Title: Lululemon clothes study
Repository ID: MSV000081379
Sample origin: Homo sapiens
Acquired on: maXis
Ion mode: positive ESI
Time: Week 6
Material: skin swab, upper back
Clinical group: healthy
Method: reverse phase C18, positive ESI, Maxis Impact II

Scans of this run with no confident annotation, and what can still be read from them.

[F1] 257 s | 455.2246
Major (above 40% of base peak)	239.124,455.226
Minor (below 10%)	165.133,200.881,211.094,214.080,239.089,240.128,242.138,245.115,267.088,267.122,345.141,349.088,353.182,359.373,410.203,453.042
Tentative composition C21H36NaO9+.
Peak formulas, by exact mass: 211.094 C9H16NaO4+; 239.089 C10H16NaO5+; 239.124 C11H20NaO4+; 353.182 C15H29O9+

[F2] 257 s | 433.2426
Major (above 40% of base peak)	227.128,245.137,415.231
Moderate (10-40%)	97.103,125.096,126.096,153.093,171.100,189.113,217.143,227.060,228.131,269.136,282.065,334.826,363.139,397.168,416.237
Tentative composition C21H37O9+.
Peak formulas, by exact mass: 97.103 C7H13+; 125.096 C8H13O+; 153.093 C9H13O2+; 171.100 C9H15O3+; 189.113 C9H17O4+; 217.143 C11H21O4+; 227.128 C12H19O4+; 245.137 C12H21O5+; 269.136 C14H21O5+; 415.231 C21H35O8+ (loss of H2O)

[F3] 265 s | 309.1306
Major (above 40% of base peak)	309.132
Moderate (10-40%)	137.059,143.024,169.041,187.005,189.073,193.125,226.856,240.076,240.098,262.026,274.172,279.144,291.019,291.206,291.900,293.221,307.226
Tentative composition C14H22NaO6+. This ion alone may not settle the call. Much of the strong signal is not assigned to this ion.

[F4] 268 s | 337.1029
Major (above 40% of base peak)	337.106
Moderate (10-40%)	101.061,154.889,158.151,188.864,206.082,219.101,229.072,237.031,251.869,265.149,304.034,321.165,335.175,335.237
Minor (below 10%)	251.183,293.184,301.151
Tentative composition C18H18NaO5+. This ion alone may not settle the call.

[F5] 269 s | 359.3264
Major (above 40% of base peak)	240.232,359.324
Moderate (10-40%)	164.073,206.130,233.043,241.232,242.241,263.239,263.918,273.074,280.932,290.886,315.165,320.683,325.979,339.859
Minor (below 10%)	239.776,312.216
Composition C20H43N2O3+; not identified further. This scan alone may not settle the call.

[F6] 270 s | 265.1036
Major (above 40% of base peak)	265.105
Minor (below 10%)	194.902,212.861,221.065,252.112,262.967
Tentative composition C12H18NaO5+. This ion alone may not settle the call.

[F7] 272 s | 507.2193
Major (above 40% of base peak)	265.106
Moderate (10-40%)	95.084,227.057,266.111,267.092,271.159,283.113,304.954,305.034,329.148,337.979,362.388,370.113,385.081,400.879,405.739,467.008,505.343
Tentative formulas, best first: C21H35N2O12+ (score 0.14, explains 55%).

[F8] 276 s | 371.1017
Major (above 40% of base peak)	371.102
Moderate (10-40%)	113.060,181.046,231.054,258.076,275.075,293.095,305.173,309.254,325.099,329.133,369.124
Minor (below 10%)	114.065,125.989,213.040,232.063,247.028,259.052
Mass differences fit CH2O2 to 325.099.
